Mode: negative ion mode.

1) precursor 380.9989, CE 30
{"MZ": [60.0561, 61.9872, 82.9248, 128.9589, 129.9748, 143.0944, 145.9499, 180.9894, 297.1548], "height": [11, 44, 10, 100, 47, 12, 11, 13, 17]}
Reads as inorganic or metal-containing ion. Confidence 0.80. tR 47.0 min.

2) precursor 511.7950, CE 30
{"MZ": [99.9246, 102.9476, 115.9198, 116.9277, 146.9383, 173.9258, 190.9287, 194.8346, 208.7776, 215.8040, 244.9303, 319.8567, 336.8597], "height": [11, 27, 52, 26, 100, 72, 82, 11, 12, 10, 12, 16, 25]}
Reads as inorganic or metal-containing ion. Confidence 0.80. tR 47.6 min.

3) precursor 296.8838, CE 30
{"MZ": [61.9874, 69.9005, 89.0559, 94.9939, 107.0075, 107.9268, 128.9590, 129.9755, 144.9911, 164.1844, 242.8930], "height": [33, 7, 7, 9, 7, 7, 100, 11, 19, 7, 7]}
Reads as inorganic or metal-containing ion. Confidence 0.80. tR 47.7 min.

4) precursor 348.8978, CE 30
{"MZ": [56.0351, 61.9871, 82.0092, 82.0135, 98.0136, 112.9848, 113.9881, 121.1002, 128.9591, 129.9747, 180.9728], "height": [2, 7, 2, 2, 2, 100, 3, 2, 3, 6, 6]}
Reads as inorganic or metal-containing ion. Confidence 0.80. tR 47.1 min.

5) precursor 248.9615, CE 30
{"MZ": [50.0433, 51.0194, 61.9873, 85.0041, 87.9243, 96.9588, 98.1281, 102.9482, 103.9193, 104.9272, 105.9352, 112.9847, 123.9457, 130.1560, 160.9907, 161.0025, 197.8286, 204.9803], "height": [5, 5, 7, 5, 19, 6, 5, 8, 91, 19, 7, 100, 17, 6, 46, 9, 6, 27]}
Reads as inorganic or metal-containing ion. Confidence 0.80. tR 46.2 min.

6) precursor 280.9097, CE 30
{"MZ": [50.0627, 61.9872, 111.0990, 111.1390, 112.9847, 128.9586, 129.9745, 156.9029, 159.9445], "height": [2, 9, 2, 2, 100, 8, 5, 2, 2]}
Reads as inorganic or metal-containing ion. Confidence 0.80. tR 48.1 min.

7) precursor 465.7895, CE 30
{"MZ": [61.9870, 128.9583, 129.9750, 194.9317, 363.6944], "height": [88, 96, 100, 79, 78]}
Reads as inorganic or metal-containing ion. Confidence 0.65. tR 47.6 min.

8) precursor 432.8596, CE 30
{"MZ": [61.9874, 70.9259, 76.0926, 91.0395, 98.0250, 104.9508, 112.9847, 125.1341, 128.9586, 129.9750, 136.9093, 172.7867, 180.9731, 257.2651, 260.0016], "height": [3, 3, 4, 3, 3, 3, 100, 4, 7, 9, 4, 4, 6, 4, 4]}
Reads as inorganic or metal-containing ion. Confidence 0.80. tR 46.7 min.

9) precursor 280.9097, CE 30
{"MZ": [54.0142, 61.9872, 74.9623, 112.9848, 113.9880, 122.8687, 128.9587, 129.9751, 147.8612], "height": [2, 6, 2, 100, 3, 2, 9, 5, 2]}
Reads as inorganic or metal-containing ion. Confidence 0.80. tR 46.7 min.

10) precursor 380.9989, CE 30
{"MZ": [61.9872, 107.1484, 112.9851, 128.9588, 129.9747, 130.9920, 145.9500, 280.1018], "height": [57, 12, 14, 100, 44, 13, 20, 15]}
Reads as inorganic or metal-containing ion. Confidence 0.80. tR 47.8 min.

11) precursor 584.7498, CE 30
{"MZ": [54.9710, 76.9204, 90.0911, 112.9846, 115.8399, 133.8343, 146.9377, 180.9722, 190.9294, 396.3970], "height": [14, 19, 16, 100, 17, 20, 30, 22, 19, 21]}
Reads as inorganic or metal-containing ion. Confidence 0.65. tR 46.1 min.

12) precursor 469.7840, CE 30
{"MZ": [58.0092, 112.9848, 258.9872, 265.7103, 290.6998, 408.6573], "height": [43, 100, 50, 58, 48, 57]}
Reads as inorganic or metal-containing ion. Confidence 0.65. The spectrum may be mixed. tR 47.9 min.

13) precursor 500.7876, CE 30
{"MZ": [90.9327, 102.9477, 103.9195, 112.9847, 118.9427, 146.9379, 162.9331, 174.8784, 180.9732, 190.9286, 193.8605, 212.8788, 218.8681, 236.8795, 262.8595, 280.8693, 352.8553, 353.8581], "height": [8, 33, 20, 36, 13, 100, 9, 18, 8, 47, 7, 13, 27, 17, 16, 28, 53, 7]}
Reads as inorganic or metal-containing ion. Confidence 0.80. tR 47.6 min.

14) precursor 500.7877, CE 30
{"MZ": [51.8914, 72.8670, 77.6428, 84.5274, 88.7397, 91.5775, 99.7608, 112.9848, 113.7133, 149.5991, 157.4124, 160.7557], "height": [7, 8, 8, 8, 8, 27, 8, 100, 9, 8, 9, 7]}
Reads as inorganic or metal-containing ion. A better scan would help confirm this. Confidence 0.78. The spectrum may be mixed. tR 46.7 min.

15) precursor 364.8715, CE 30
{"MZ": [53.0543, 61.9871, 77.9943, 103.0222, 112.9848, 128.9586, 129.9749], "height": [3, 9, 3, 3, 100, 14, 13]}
Reads as inorganic or metal-containing ion. Confidence 0.80. tR 47.4 min.

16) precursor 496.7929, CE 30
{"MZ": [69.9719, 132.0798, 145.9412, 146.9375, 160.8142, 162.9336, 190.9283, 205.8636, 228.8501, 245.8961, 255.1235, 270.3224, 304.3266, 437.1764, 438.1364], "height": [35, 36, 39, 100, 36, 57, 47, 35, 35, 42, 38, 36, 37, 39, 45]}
Reads as inorganic or metal-containing ion. Confidence 0.65. tR 47.6 min.

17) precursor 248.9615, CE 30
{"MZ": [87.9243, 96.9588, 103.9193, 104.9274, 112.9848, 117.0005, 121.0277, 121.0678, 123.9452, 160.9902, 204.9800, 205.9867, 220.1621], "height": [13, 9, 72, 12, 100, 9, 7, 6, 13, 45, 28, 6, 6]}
Reads as inorganic or metal-containing ion. Confidence 0.80. tR 46.6 min.

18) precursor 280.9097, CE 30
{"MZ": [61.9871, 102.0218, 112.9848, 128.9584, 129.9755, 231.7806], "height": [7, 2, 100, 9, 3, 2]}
Reads as inorganic or metal-containing ion. Confidence 0.80. tR 47.5 min.

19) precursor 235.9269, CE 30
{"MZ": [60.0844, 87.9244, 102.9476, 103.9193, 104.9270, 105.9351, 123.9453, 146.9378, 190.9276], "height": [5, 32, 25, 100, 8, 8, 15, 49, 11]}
Reads as inorganic or metal-containing ion. Confidence 0.80. tR 47.7 min.

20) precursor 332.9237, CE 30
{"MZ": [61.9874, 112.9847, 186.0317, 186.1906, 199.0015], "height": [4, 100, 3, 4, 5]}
Reads as inorganic or metal-containing ion. Confidence 0.65. tR 47.4 min.

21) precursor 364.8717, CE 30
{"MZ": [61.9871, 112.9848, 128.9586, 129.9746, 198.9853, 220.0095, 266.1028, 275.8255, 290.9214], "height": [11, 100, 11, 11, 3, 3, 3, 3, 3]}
Reads as inorganic or metal-containing ion. Confidence 0.80. tR 46.6 min.

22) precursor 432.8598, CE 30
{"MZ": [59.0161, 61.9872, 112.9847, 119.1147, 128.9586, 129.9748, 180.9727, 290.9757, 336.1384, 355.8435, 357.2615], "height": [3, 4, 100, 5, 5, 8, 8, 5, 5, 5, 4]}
Reads as inorganic or metal-containing ion. Confidence 0.80. tR 47.7 min.

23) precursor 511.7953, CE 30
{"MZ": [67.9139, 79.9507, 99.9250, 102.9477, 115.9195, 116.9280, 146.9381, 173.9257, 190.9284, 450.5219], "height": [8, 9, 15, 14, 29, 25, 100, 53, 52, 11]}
Reads as inorganic or metal-containing ion. Confidence 0.80. tR 47.2 min.

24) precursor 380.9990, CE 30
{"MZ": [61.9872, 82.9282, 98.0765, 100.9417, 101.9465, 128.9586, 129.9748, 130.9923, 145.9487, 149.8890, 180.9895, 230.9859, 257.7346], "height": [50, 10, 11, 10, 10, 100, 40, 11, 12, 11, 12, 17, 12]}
Reads as inorganic or metal-containing ion. Confidence 0.80. tR 46.1 min.

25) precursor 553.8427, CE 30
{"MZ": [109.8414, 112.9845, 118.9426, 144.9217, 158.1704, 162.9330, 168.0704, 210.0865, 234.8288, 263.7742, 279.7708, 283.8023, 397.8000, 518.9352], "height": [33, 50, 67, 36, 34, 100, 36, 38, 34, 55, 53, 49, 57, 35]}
Reads as inorganic or metal-containing ion. Confidence 0.65. tR 47.6 min.

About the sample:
Species named by the depositors: Reticulitermes speratus
Mass spectrometer: Q Exactive
Run details: tissue: King food; organism: Reticulitermes speratus; isolate: KF_MT548
Accession: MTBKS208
